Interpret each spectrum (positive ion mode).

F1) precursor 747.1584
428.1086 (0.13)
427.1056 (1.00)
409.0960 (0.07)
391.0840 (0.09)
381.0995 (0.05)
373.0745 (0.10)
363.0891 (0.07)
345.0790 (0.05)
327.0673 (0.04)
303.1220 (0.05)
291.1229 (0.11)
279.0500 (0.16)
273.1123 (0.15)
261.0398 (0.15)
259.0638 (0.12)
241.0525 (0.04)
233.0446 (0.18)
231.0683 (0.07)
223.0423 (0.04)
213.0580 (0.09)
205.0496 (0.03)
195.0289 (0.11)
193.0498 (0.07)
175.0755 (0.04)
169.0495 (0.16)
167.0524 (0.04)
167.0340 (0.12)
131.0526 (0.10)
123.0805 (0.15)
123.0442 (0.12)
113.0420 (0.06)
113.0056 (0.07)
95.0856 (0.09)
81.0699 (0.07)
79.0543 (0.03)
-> Small ions: 169.0495 C8H9O4+, 123.0805 C8H11O+, 123.0442 C7H7O2+, 95.0856 C7H11+, 81.0699 C6H9+. No formula scored well. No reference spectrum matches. RT = 216 s

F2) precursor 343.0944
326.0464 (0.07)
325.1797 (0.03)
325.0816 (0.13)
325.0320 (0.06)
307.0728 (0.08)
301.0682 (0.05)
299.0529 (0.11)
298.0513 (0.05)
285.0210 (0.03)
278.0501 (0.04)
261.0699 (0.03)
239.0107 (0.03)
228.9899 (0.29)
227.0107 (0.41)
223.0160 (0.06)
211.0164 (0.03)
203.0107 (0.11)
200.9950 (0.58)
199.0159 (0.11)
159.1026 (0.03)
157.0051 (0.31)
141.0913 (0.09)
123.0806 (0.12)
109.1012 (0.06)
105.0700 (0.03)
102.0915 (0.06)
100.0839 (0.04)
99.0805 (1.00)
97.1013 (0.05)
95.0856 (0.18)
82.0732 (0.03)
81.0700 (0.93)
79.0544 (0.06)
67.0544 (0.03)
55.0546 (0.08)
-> Ion C16H20ClO6+, likely [M+H]+ of C16H19ClO6; structure open. Confidence 0.76. RT = 220 s.
Peaks:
- 307.0728 = C16H16ClO4+ loss of 2 H2O
- 228.9899 = C9H6ClO5+ loss of C7H14O
- 227.0107 = C10H8ClO4+ loss of C6H12O2
- 223.0160 = C11H8ClO3+ loss of C5H12O3
- 203.0107 = C8H8ClO4+ loss of C8H12O2
- 200.9950 = C8H6ClO4+ loss of C8H14O2
- 199.0159 = C9H8ClO3+ loss of C7H12O3
- 157.0051 = C7H6ClO2+ loss of C9H14O4
- 141.0913 = C8H13O2+
- 123.0806 = C8H11O+
- 109.1012 = C8H13+
- 99.0805 = C6H11O+
- 97.1013 = C7H13+
- 95.0856 = C7H11+
- 81.0700 = C6H9+
- 79.0544 = C6H7+
- 55.0546 = C4H7+

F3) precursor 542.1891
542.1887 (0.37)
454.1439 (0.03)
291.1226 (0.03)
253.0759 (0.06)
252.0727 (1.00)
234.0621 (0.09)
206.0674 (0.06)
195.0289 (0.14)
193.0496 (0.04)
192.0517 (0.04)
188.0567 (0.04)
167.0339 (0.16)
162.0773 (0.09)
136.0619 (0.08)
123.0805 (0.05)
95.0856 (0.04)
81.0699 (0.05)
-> Small ions: 162.0773 C7H8N5+, 136.0619 C5H6N5+, 123.0805 C8H11O+. No formula scored well. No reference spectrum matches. RT = 225 s

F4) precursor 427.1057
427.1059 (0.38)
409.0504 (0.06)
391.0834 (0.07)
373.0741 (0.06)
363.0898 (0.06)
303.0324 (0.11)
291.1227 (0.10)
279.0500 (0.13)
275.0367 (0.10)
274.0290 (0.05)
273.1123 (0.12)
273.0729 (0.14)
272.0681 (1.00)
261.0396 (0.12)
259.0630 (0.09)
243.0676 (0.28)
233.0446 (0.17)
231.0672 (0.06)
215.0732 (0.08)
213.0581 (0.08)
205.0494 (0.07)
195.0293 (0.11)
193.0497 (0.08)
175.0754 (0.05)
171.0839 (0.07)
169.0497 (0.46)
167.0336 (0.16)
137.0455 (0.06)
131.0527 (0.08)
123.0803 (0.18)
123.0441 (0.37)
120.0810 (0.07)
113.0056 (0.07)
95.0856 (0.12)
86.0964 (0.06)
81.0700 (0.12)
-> Ion C19H23O9S+, likely [M+H]+ of C19H22O9S; structure open. Confidence 0.77. RT = 227 s.
Peaks:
- 427.1059 = precursor
- 373.0741 = C19H17O6S+ loss of 3 H2O
- 363.0898 = C18H19O6S+ loss of CH2O2 + H2O
- 291.1227 = C16H19O5+ loss of C3H4O4S
- 279.0500 = C13H11O7+ loss of C6H12O2S
- 275.0367 = C14H11O4S+ loss of C5H12O5
- 273.1123 = C16H17O4+ loss of C3H6O5S
- 272.0681 = C15H12O5+•
- 261.0396 = C13H9O6+ loss of C6H14O3S
- 259.0630 = C11H15O5S+ loss of C8H8O4
- 233.0446 = C12H9O5+ loss of C7H14O4S
- 215.0732 = C10H15O3S+
- 213.0581 = C10H13O3S+
- 205.0494 = C11H9O4+
- 195.0293 = C9H7O5+
- 193.0497 = C10H9O4+
- 175.0754 = C11H11O2+
- 171.0839 = C9H15OS+
- 169.0497 = C8H9O4+
- 167.0336 = C8H7O4+
- 137.0455 = C4H9O5+
- 131.0527 = C6H11OS+
- 123.0803 = C8H11O+
- 123.0441 = C7H7O2+
- 113.0056 = C5H5OS+
- 95.0856 = C7H11+
- 81.0700 = C6H9+
Ranked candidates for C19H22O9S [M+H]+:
- 11% Cyclosulfoxicurvularin, CC1CCCC2C(C(=O)c3c(O)cc(O)cc3CC(=O)O1)C(O)(C(=O)O)C[S+]2[O-]
- 89% none of these

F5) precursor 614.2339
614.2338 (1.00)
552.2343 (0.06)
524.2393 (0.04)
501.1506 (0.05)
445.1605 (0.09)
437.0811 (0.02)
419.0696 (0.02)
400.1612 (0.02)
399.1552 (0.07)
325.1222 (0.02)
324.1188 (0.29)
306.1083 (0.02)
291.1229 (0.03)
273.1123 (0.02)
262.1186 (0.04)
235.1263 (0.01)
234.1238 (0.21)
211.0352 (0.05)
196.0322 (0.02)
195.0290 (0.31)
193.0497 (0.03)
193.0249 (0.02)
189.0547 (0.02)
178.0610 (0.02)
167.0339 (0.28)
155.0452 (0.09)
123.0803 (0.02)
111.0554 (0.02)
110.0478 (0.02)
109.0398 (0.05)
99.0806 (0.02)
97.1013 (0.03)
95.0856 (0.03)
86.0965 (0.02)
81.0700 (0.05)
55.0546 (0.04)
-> Small ions: 155.0452 C6H7N2O3+, 123.0803 C8H11O+, 111.0554 C5H7N2O+, 109.0398 C5H5N2O+, 99.0806 C6H11O+, 97.1013 C7H13+, 95.0856 C7H11+, 81.0700 C6H9+, 55.0546 C4H7+. Ranked ion formulas (unconfirmed): C30H36N3O11+ (97% of fragment height). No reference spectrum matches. RT = 228 s

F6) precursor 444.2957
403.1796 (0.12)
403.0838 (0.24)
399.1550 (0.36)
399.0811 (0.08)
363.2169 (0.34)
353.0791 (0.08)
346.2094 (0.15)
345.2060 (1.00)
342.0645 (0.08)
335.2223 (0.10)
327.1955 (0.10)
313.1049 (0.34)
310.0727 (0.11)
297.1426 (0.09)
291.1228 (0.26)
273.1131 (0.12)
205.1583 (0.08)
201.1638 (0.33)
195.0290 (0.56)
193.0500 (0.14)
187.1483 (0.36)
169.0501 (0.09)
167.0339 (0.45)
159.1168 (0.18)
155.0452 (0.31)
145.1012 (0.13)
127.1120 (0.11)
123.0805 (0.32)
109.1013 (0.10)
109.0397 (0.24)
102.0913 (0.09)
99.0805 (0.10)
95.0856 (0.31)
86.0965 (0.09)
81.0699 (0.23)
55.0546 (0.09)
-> Ion formula probably C23H42NO7+. Confidence 0.69. RT = 228 s.
Peaks:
- 363.2169 = C21H31O5+ loss of C2H11NO2
- 345.2060 = C21H29O4+ loss of C2H13NO3
- 335.2223 = C20H31O4+ loss of C3H11NO3
- 327.1955 = C21H27O3+ loss of C2H15NO4
- 205.1583 = C14H21O+
- 201.1638 = C15H21+
- 195.0290 = C9H7O5+
- 193.0500 = C10H9O4+
- 187.1483 = C14H19+
- 169.0501 = C8H9O4+
- 167.0339 = C8H7O4+
- 159.1168 = C12H15+
- 145.1012 = C11H13+
- 127.1120 = C8H15O+
- 123.0805 = C8H11O+
- 109.1013 = C8H13+
- 99.0805 = C6H11O+
- 95.0856 = C7H11+
- 81.0699 = C6H9+
- 55.0546 = C4H7+

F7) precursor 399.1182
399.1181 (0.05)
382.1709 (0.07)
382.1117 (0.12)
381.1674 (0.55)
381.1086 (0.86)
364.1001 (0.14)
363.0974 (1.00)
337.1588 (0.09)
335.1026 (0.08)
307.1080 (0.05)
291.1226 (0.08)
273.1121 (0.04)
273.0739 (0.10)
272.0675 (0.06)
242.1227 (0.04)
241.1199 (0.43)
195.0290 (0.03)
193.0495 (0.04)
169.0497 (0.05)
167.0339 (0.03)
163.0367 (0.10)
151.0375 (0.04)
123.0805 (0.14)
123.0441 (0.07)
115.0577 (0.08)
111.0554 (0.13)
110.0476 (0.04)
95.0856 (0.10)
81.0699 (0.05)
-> Ion formula probably C20H19N2O7+. Confidence 0.65. RT = 232 s.
Peaks:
- 399.1181 = precursor
- 381.1086 = C20H17N2O6+ loss of H2O
- 363.0974 = C20H15N2O5+ loss of 2 H2O
- 335.1026 = C19H15N2O4+ loss of CH2O2 + H2O
- 307.1080 = C18H15N2O3+ loss of C2H4O4
- 273.1121 = C16H17O4+ loss of C4H2N2O3
- 169.0497 = C8H9O4+
- 123.0805 = C8H11O+
- 123.0441 = C7H7O2+
- 111.0554 = C5H7N2O+
- 95.0856 = C7H11+
- 81.0699 = C6H9+

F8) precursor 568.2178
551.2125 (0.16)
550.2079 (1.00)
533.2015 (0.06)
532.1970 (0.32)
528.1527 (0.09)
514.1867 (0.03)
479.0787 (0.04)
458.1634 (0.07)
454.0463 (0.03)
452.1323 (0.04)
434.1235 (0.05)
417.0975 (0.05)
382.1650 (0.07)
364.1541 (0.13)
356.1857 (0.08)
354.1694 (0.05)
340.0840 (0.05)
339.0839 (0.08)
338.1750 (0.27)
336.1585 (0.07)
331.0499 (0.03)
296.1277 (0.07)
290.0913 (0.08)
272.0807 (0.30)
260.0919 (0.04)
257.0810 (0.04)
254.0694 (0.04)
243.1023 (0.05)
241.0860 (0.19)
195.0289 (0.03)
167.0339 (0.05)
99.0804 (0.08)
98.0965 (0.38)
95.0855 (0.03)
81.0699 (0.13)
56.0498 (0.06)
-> Ion formula probably C30H34NO10+. Confidence 0.59. RT = 234 s.
Peaks:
- 550.2079 = C30H32NO9+ loss of H2O
- 532.1970 = C30H30NO8+ loss of 2 H2O
- 434.1235 = C24H20NO7+ loss of C6H14O3
- 382.1650 = C22H24NO5+ loss of C8H10O5
- 364.1541 = C22H22NO4+
- 356.1857 = C21H26NO4+
- 354.1694 = C21H24NO4+
- 338.1750 = C21H24NO3+
- 296.1277 = C18H18NO3+
- 260.0919 = C14H14NO4+
- 257.0810 = C15H13O4+
- 243.1023 = C15H15O3+
- 241.0860 = C15H13O3+
- 167.0339 = C8H7O4+
- 99.0804 = C6H11O+
- 98.0965 = C6H12N+
- 81.0699 = C6H9+
- 56.0498 = C3H6N+

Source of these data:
Species: Alternaria
Mass spectrometer: Q Exactive
Preparation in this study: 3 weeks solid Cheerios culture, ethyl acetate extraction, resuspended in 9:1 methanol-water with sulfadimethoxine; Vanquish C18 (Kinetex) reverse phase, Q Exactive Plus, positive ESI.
Extract: ethyl acetate
Method: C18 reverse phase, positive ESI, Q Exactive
Material: fungal culture extract
Time: 3 weeks
Study: Chemical and Genetic Fungal Diversity
Tags: LCMS, ALTERNARIA
